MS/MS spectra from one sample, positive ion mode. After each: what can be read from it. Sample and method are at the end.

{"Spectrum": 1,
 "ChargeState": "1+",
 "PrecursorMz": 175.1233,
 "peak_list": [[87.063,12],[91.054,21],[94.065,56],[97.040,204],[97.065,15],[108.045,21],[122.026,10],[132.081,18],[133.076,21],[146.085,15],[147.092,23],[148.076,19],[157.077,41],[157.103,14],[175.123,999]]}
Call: The ion is C11H15N2+. This scan alone may not settle the call. Eluted at 170 s.

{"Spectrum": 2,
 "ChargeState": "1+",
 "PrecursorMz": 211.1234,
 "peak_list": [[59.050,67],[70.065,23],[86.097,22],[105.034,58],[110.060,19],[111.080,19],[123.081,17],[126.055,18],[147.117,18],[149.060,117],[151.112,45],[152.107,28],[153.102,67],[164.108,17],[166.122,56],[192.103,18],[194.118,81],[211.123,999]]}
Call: Tentative composition C14H15N2+. This ion alone may not settle the call. Eluted at 170 s.

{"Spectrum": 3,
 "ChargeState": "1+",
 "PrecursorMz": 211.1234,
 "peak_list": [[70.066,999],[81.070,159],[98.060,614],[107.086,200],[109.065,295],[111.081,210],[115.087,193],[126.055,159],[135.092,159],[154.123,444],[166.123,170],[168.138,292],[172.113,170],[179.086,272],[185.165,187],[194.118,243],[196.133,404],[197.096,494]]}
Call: Tentative composition C14H15N2+. This spectrum alone may not be enough to confirm it. Much of the strong signal is not assigned to this ion. Eluted at 171 s.

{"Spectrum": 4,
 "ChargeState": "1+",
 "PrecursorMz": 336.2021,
 "peak_list": [[55.055,114,"C4H7+"],[57.034,88,"C3H5O+"],[59.050,136,"C3H7O+"],[70.065,122],[95.086,188,"C7H11+"],[97.065,980,"C6H9O+"],[99.044,494,"C5H7O2+"],[99.080,95,"C6H11O+"],[101.060,849,"C5H9O2+"],[109.065,313,"C7H9O+"],[111.044,195,"C6H7O2+"],[115.076,999,"C6H11O2+"],[123.081,863,"C8H11O+"],[125.060,388,"C7H9O2+"],[141.092,109,"C8H13O2+ loss of C7H17NO5"],[145.050,144,"C6H9O4+ loss of C9H21NO3"],[169.086,347,"C9H13O3+ loss of C6H17NO4"],[203.091,88,"C9H15O5+ loss of C6H15NO2"]]}
Call: Ion C15H30NO7+, likely [M+NH4]+ of C15H26O7; structure open. Confidence 0.89. Eluted at 172 s.

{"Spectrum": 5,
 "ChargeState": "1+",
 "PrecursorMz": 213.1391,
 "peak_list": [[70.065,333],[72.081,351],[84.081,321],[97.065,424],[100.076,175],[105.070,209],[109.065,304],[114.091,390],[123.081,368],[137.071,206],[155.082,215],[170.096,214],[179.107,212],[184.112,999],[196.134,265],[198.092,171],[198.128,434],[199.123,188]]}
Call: The ion is C14H17N2+. This scan alone may not settle the call. Eluted at 173 s.

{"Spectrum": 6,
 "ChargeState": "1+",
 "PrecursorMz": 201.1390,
 "peak_list": [[86.096,68,"C5H12N+ loss of C8H5N"],[88.112,16],[91.054,21,"C7H7+ loss of C6H10N2"],[95.086,12,"C7H11+ loss of C6H6N2"],[97.065,22],[109.102,11,"C8H13+ loss of C5H4N2"],[113.059,27],[123.081,14],[123.092,22,"C7H11N2+ loss of C6H6"],[131.049,19],[137.096,26],[146.097,18,"C10H12N+ loss of C3H5N"],[155.106,10],[159.092,13,"C10H11N2+ loss of C3H6"],[165.091,8],[167.106,11],[184.133,9],[201.139,999,"C13H17N2+ precursor"]]}
Call: Tentative composition C13H17N2+. This scan alone may not settle the call. Confidence 0.89. Eluted at 174 s.

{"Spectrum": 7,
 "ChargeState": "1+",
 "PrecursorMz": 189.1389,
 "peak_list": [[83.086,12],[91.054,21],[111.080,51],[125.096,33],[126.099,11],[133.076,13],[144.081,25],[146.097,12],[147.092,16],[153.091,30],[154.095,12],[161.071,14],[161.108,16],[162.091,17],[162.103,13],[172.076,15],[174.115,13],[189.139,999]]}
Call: Tentative composition C12H17N2+. This scan alone may not settle the call. Eluted at 174 s.

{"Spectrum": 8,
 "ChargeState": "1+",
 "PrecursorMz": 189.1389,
 "peak_list": [[70.066,495,"C4H8N+ loss of C8H9N"],[94.065,316,"C6H8N+ loss of C6H9N"],[105.070,487,"C8H9+ loss of C4H8N2"],[128.019,254],[132.081,371,"C9H10N+ loss of C3H7N"],[135.092,393,"C8H11N2+ loss of C4H6"],[146.096,628,"C10H12N+ loss of C2H5N"],[147.081,402],[148.113,930,"C10H14N+ loss of C2H3N"],[149.107,325,"C9H13N2+ loss of C3H4"],[150.092,446],[163.086,273],[163.124,781,"C10H15N2+ loss of C2H2"],[164.107,304],[173.071,360],[173.108,459,"C11H13N2+ loss of CH4"],[174.092,999],[174.128,970]]}
Call: Tentative composition C12H17N2+. Confidence 0.83. Eluted at 175 s.

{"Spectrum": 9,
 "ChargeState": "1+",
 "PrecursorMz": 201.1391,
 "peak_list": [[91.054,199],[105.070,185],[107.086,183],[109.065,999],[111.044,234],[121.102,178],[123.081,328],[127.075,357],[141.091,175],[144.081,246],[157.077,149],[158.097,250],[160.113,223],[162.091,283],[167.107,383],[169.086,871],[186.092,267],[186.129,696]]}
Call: Tentative composition C13H17N2+. This scan alone may not settle the call. Much of the strong signal is not assigned to this ion. Eluted at 175 s.

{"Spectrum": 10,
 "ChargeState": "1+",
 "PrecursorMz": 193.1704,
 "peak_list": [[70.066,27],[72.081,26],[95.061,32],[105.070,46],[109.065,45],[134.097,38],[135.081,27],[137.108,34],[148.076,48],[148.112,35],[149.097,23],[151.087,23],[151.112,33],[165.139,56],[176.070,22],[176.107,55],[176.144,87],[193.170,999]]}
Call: Tentative composition C12H21N2+. Eluted at 175 s.

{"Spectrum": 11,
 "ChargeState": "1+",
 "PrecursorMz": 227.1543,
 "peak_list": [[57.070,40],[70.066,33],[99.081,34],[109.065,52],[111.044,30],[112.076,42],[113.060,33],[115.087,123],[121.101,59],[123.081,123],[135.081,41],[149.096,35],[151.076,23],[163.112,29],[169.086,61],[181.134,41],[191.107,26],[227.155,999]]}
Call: Tentative composition C15H19N2+. This scan alone may not settle the call. Eluted at 176 s.

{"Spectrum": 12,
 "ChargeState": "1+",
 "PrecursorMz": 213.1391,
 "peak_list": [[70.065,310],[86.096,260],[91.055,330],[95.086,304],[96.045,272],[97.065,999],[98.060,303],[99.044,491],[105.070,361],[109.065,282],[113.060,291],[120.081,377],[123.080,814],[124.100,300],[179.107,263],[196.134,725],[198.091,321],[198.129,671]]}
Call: Tentative composition C14H17N2+. This scan alone may not settle the call. Much of the strong signal is not assigned to this ion. Eluted at 176 s.

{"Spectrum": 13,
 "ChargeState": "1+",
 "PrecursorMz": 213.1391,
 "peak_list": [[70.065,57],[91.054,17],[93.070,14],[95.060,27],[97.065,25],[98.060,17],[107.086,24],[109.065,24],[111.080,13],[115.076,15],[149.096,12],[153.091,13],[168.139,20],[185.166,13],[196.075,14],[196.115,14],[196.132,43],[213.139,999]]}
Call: Tentative composition C14H17N2+. This ion alone may not settle the call. Eluted at 177 s.

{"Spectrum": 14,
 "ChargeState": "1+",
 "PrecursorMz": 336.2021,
 "peak_list": [[59.050,90,"C3H7O+"],[69.070,97,"C5H9+"],[70.065,111],[85.029,98,"C4H5O2+"],[86.097,79],[95.086,135,"C7H11+"],[97.065,852,"C6H9O+"],[99.044,134,"C5H7O2+"],[101.060,727,"C5H9O2+"],[109.065,313,"C7H9O+"],[111.044,159,"C6H7O2+"],[115.076,999,"C6H11O2+"],[123.081,894,"C8H11O+"],[125.060,258,"C7H9O2+"],[127.076,81,"C7H11O2+"],[141.091,78,"C8H13O2+ loss of C7H17NO5"],[145.049,78,"C6H9O4+ loss of C9H21NO3"],[169.086,224,"C9H13O3+ loss of C6H17NO4"]]}
Call: Ion C15H30NO7+, likely [M+NH4]+ of C15H26O7; structure open. Confidence 0.88. Eluted at 178 s.

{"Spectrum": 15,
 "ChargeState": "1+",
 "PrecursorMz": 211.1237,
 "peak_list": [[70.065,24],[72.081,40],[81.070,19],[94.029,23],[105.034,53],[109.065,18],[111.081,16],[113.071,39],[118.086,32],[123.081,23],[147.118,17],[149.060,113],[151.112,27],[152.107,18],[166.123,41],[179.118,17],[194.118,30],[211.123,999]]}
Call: Low-mass fragments fit 147.118 C11H15+, 118.086 C5H12NO2+, 81.070 C6H9+, 72.081 C4H10N+. Eluted at 178 s.

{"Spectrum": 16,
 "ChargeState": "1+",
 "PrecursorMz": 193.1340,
 "peak_list": [[58.924,5],[70.065,21,"C4H8N+ loss of C7H9NO"],[120.081,13,"C8H10N+ loss of C3H7NO"],[137.071,17,"C7H9N2O+ loss of C4H8"],[137.108,13,"C8H13N2+ loss of C3H4O"],[150.079,39,"C8H10N2O+•"],[151.087,112,"C8H11N2O+ loss of C3H6"],[162.092,10,"C10H12NO+ loss of CH5N"],[176.108,10],[176.144,164],[193.134,999,"C11H17N2O+ precursor"]]}
Call: Tentative composition C11H17N2O+. Confidence 0.67. Eluted at 178 s.

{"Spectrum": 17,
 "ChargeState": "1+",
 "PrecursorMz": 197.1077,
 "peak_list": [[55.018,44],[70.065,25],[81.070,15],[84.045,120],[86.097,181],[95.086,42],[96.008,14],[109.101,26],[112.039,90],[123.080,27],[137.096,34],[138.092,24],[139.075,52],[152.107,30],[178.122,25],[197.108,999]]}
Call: Tentative composition C13H13N2+. This ion alone may not settle the call. Eluted at 179 s.

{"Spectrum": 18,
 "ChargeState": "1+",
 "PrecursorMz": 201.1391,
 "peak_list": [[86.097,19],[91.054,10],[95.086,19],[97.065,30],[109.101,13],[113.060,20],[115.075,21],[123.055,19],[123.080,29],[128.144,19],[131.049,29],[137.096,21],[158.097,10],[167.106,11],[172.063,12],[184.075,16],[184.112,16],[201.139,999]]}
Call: Precursor loses NH3 to 184.112. Low-mass fragments fit 158.097 C11H12N+, 109.101 C8H13+, 95.086 C7H11+, 91.054 C7H7+. Eluted at 179 s.

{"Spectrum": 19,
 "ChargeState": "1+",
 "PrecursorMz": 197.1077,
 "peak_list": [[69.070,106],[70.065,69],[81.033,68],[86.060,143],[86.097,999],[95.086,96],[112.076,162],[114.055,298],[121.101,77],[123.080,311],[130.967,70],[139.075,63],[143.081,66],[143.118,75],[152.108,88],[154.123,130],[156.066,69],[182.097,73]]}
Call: Tentative composition C13H13N2+. This ion alone may not settle the call. Eluted at 179 s.

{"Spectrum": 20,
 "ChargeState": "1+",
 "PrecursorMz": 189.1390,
 "peak_list": [[83.086,11,"C6H11+ loss of C6H6N2"],[94.065,12,"C6H8N+ loss of C6H9N"],[111.080,50],[112.084,9],[125.096,32],[144.081,66,"C10H10N+ loss of C2H7N"],[146.097,44,"C10H12N+ loss of C2H5N"],[147.091,15,"C9H11N2+ loss of C3H6"],[148.076,10],[153.091,23],[154.094,10],[161.107,22,"C10H13N2+ loss of C2H4"],[162.092,27],[172.076,15],[172.112,14,"C12H14N+ loss of NH3"],[174.115,12,"C11H14N2+•"],[177.066,12],[189.139,999,"C12H17N2+ precursor"]]}
Call: Tentative composition C12H17N2+. This scan alone may not settle the call. Confidence 0.88. Eluted at 180 s.

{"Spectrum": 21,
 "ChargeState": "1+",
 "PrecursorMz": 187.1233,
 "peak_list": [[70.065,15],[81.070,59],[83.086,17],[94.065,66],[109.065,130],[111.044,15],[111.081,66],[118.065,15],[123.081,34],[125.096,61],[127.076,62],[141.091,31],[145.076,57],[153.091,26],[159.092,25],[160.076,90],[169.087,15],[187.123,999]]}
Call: Tentative composition C12H15N2+. This ion alone may not settle the call. Eluted at 181 s.

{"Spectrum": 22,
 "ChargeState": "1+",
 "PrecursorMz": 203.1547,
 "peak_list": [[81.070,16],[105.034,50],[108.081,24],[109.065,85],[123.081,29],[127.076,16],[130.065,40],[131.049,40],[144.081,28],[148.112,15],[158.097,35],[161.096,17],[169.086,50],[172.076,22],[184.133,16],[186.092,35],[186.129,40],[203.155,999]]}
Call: Tentative composition C13H19N2+. This scan alone may not settle the call. Eluted at 182 s.

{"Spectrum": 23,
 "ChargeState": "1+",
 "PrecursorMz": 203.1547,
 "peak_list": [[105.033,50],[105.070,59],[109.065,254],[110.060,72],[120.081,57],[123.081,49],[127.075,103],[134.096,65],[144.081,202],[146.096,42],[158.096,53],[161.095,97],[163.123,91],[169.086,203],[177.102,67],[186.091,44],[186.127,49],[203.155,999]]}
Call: Tentative composition C13H19N2+. Eluted at 182 s.

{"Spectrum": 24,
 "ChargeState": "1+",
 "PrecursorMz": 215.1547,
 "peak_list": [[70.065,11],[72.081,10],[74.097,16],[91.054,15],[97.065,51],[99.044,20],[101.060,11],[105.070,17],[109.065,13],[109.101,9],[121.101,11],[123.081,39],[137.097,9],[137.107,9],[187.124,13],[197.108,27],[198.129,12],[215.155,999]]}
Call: Tentative composition C14H19N2+. This scan alone may not settle the call. Eluted at 182 s.

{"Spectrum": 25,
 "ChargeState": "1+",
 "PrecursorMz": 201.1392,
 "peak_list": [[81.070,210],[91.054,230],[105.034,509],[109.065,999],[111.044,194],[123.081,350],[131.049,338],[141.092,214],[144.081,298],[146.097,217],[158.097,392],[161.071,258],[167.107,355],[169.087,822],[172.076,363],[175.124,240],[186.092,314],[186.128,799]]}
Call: Tentative composition C13H17N2+. This scan alone may not settle the call. Much of the strong signal is not assigned to this ion. Eluted at 182 s.

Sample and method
Source: Homo sapiens
Acquired on: Q Exactive
Treatment: hydrogen peroxide bleaching
Material: tooth crown (enamel and dentin)
Method: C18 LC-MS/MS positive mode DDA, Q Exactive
Project: phase 3 300 human teeth samples
Tags: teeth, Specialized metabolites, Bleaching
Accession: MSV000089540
